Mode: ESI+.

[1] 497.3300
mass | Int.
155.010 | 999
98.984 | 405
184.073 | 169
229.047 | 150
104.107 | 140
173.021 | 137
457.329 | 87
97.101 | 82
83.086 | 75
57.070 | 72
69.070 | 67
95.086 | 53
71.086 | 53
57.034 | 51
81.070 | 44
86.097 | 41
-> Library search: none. Formula: undetermined. Fragments with one fitting formula: 104.107 C5H14NO+, 97.101 C7H13+, 95.086 C7H11+, 83.086 C6H11+, 71.086 C5H11+, 69.070 C5H9+, 57.070 C4H9+, 57.034 C3H5O+. Observed at 5.3 min.

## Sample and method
Sample origin: Homo sapiens
Acquired on: Q Exactive
Study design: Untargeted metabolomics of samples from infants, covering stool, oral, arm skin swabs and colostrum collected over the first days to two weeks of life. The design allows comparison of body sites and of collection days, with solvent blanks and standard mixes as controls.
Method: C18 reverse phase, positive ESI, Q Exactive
Material: feces
Extract: ethanol-water (9:1)
Time: day 6
Tags: SEED, untargeted metabolomics, fecal
MassIVE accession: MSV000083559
